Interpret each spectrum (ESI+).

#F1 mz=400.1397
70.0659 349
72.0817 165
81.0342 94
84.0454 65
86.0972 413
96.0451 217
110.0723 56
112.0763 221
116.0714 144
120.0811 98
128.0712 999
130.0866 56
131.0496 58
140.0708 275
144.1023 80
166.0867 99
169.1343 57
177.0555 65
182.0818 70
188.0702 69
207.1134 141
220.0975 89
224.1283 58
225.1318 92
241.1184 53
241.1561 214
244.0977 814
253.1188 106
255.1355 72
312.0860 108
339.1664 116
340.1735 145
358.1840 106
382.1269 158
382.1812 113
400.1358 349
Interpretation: Low-mass fragments fit 169.1343 C9H17N2O+, 144.1023 C7H14NO2+, 130.0866 C6H12NO2+, 128.0712 C6H10NO2+, 120.0811 C8H10N+, 116.0714 C5H10NO2+, 112.0763 C6H10NO+, 96.0451 C5H6NO+, 86.0972 C5H12N+, 84.0454 C4H6NO+, 81.0342 C5H5O+, 72.0817 C4H10N+, 70.0659 C4H8N+. Candidate ion formulas, none certain: C22H18N5O3+ 0.13. It comes off at 507 s.

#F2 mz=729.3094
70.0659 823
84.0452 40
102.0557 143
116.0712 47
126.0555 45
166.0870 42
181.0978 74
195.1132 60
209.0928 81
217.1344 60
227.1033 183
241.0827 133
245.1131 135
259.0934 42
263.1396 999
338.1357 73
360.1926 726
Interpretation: Low-mass fragments fit 102.0557 C4H8NO2+, 70.0659 C4H8N+. It comes off at 508 s.

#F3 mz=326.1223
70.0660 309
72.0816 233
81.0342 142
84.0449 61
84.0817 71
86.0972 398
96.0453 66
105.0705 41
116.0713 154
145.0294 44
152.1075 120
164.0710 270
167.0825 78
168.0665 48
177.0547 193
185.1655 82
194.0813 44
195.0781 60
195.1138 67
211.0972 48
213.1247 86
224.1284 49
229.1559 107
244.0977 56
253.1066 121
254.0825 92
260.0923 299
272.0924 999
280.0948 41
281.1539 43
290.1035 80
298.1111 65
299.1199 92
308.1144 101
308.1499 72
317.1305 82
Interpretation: Tentative composition C15H20NO7+. It comes off at 507 s.
Peak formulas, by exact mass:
308.1144 = C15H18NO6+ (H2O lost)
290.1035 = C15H16NO5+ (2 H2O lost)
272.0924 = C15H14NO4+ (3 H2O lost)
260.0923 = C14H14NO4+ (CH6O3 lost)
254.0825 = C15H12NO3+ (H8O4 lost)
244.0977 = C14H14NO3+ (CH6O4 lost)
224.1284 = C12H18NO3+
211.0972 = C11H15O4+
194.0813 = C10H12NO3+
177.0547 = C10H9O3+
168.0665 = C8H10NO3+
164.0710 = C9H10NO2+
152.1075 = C9H14NO+
145.0294 = C9H5O2+
116.0713 = C5H10NO2+
105.0705 = C8H9+
96.0453 = C5H6NO+
86.0972 = C5H12N+
84.0817 = C5H10N+
84.0449 = C4H6NO+
81.0342 = C5H5O+
72.0816 = C4H10N+
70.0660 = C4H8N+

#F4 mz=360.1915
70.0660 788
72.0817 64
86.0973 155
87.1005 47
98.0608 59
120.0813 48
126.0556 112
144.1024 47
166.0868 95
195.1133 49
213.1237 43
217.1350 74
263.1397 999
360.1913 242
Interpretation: Tentatively Pro-Pro-Phe, O=C(O)C(Cc1ccccc1)NC(=O)C1CCCN1C(=O)C1CCCN1 or a related isomer (C19H25N3O4, [M+H]+). It comes off at 506 s.
Structure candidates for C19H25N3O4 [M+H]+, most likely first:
0.58 Pro-Pro-Phe, O=C(O)C(Cc1ccccc1)NC(=O)C1CCCN1C(=O)C1CCCN1
0.42 none of these
Peak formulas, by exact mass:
360.1913 = C19H26N3O4+ (precursor)
263.1397 = C14H19N2O3+ (C5H7NO lost)
217.1350 = C13H17N2O+
213.1237 = C10H17N2O3+
195.1133 = C10H15N2O2+
166.0868 = C9H12NO2+
144.1024 = C7H14NO2+
126.0556 = C6H8NO2+
120.0813 = C8H10N+
98.0608 = C5H8NO+
86.0973 = C5H12N+
72.0817 = C4H10N+
70.0660 = C4H8N+

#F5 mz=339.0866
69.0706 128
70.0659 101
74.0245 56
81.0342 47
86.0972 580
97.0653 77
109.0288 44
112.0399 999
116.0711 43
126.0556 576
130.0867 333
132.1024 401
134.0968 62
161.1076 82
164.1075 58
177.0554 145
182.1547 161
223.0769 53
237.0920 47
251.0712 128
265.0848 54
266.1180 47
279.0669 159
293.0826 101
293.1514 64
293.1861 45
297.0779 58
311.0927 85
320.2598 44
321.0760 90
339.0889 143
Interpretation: Mass differences fit CH2O2 to 293.0826, C2H4O2 to 279.0669. Low-mass fragments fit 164.1075 C10H14NO+, 161.1076 C10H13N2+, 134.0968 C9H12N+, 132.1024 C6H14NO2+, 130.0867 C6H12NO2+, 126.0556 C6H8NO2+, 112.0399 C5H6NO2+, 97.0653 C6H9O+, 86.0972 C5H12N+, 74.0245 C2H4NO2+, 70.0659 C4H8N+, 69.0706 C5H9+. Candidate ion formulas, none certain: C11H19N2O8S+ 0.24; C12H15N6O4S+ 0.08. It comes off at 507 s.

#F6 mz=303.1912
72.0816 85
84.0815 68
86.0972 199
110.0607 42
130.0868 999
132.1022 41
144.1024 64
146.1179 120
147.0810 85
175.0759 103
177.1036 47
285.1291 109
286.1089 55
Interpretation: Low-mass fragments fit 144.1024 C7H14NO2+, 130.0868 C6H12NO2+, 86.0972 C5H12N+, 84.0815 C5H10N+, 72.0816 C4H10N+. Candidate ion formulas, none certain: C14H27N2O5+ 0.45. It comes off at 508 s.

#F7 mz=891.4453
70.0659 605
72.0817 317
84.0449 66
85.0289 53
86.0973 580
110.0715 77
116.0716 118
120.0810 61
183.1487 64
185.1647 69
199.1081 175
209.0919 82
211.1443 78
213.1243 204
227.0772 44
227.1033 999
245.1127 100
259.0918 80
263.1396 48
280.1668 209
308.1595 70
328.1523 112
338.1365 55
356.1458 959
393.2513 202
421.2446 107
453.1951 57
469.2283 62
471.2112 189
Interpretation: Low-mass fragments fit 120.0810 C8H10N+, 116.0716 C5H10NO2+, 110.0715 C5H8N3+, 86.0973 C5H12N+, 85.0289 C4H5O2+, 84.0449 C4H6NO+, 72.0817 C4H10N+, 70.0659 C4H8N+. It comes off at 507 s.

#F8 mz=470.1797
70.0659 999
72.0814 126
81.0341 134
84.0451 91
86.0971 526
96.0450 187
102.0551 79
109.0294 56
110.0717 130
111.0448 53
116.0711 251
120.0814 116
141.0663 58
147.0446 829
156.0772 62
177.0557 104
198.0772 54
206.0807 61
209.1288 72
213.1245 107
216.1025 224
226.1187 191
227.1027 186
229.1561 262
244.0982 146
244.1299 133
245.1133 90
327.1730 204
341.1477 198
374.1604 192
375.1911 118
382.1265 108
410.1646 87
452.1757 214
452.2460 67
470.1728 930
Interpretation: Low-mass fragments fit 156.0772 C6H10N3O2+, 141.0663 C6H9N2O2+, 120.0814 C8H10N+, 116.0711 C5H10NO2+, 111.0448 C6H7O2+, 110.0717 C5H8N3+, 109.0294 C6H5O2+, 102.0551 C4H8NO2+, 96.0450 C5H6NO+, 86.0971 C5H12N+, 84.0451 C4H6NO+, 81.0341 C5H5O+, 72.0814 C4H10N+, 70.0659 C4H8N+. It comes off at 508 s.

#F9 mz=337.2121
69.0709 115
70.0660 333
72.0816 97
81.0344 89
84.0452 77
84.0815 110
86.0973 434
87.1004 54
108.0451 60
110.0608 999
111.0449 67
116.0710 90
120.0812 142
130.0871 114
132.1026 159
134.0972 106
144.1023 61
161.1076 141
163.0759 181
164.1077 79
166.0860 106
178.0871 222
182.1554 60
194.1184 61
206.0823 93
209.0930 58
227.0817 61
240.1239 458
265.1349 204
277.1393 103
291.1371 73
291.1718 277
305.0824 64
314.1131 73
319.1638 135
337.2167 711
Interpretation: Mass differences fit C2H6O to 291.1718. Candidate ion formulas, none certain: C18H29N2O4+ 0.51. Top candidate: [M+H]+ of C18H28N2O4. Assuming C18H29N2O4+: main product ions: 291.1718 C16H23N2O3+, 240.1239 C12H18NO4+, 209.0930 C10H13N2O3+, 206.0823 C11H12NO3+, 194.1184 C11H16NO2+, 182.1554 C11H20NO+, 178.0871 C10H12NO2+, 164.1077 C10H14NO+, 163.0759 C10H11O2+, 161.1076 C10H13N2+, 144.1023 C7H14NO2+, 134.0972 C9H12N+, 132.1026 C6H14NO2+, 130.0871 C6H12NO2+, 120.0812 C8H10N+, 116.0710 C5H10NO2+, 111.0449 C6H7O2+, 110.0608 C6H8NO+, 108.0451 C6H6NO+, 86.0973 C5H12N+, 84.0815 C5H10N+, 84.0452 C4H6NO+, 81.0344 C5H5O+, 72.0816 C4H10N+, 70.0660 C4H8N+, 69.0709 C5H9+. It comes off at 508 s.

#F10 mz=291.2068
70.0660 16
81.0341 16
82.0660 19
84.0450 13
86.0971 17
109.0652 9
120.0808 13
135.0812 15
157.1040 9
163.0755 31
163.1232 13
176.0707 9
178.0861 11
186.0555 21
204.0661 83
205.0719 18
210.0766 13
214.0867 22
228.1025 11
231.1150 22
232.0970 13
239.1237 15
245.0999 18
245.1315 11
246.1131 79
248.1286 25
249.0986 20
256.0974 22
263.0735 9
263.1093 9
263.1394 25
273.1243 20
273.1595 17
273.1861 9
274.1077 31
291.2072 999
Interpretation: Low-mass fragments fit 163.1232 C10H15N2+, 135.0812 C9H11O+, 120.0808 C8H10N+, 109.0652 C7H9O+, 86.0971 C5H12N+, 84.0450 C4H6NO+, 82.0660 C5H8N+, 81.0341 C5H5O+, 70.0660 C4H8N+. It comes off at 508 s.

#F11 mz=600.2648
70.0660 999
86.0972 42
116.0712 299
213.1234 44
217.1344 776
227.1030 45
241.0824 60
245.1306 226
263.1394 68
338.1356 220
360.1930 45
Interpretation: Low-mass fragments fit 116.0712 C5H10NO2+, 70.0660 C4H8N+. It comes off at 508 s.

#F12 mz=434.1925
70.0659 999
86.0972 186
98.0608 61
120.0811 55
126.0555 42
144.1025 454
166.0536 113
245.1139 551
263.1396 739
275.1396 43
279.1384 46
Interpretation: Tentative composition C21H28N3O7+. Another ion of the same compound would help confirm this. It comes off at 507 s.
Peak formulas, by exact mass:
279.1384 = C19H19O2+
275.1396 = C15H19N2O3+
263.1396 = C14H19N2O3+
245.1139 = C10H17N2O5+
166.0536 = C11H6N2+•
144.1025 = C7H14NO2+
126.0555 = C6H8NO2+
120.0811 = C8H10N+
98.0608 = C5H8NO+
86.0972 = C5H12N+
70.0659 = C4H8N+

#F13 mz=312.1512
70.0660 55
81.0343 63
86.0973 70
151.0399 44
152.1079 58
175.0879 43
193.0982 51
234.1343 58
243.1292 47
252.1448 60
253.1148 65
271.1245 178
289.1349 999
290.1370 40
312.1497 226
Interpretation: Low-mass fragments fit 86.0973 C5H12N+, 81.0343 C5H5O+, 70.0660 C4H8N+. It comes off at 506 s.

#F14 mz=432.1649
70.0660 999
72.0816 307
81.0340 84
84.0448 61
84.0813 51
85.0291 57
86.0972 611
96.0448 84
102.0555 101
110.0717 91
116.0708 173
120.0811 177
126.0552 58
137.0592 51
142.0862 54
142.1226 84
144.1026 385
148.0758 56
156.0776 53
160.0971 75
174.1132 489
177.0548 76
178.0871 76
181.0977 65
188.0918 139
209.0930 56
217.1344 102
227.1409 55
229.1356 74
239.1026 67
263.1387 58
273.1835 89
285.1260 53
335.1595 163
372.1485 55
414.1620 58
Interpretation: Low-mass fragments fit 174.1132 C8H16NO3+, 156.0776 C6H10N3O2+, 144.1026 C7H14NO2+, 126.0552 C6H8NO2+, 120.0811 C8H10N+, 116.0708 C5H10NO2+, 110.0717 C5H8N3+, 102.0555 C4H8NO2+, 96.0448 C5H6NO+, 86.0972 C5H12N+, 85.0291 C4H5O2+, 84.0813 C5H10N+, 84.0448 C4H6NO+, 81.0340 C5H5O+, 72.0816 C4H10N+, 70.0660 C4H8N+. It comes off at 507 s.

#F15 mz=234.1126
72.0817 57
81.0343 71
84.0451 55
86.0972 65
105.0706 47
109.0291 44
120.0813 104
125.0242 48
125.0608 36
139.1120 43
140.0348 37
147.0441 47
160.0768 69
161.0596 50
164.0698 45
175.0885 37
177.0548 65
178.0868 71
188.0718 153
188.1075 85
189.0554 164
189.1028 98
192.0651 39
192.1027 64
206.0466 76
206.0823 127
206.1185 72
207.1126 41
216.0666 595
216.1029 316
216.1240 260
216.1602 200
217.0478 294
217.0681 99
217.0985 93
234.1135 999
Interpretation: Tentative composition C13H16NO3+. It comes off at 507 s.

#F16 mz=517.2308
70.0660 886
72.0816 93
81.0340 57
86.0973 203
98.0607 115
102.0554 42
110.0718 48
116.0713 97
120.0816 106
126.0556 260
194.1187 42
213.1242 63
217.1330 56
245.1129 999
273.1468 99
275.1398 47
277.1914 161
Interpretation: Low-mass fragments fit 126.0556 C6H8NO2+, 120.0816 C8H10N+, 116.0713 C5H10NO2+, 98.0607 C5H8NO+, 86.0973 C5H12N+, 81.0340 C5H5O+, 72.0816 C4H10N+, 70.0660 C4H8N+. It comes off at 507 s.

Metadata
Source given for the study: cereal vinegar sediment (food)
MS platform: Q Exactive HF-X
Preparation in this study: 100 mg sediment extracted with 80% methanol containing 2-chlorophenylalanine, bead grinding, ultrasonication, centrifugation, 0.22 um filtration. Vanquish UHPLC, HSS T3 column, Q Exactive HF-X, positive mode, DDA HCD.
Extract: 80% methanol
Material: cereal vinegar sediment
Method: positive mode, HSS T3, Q Exactive HF-X
Dataset: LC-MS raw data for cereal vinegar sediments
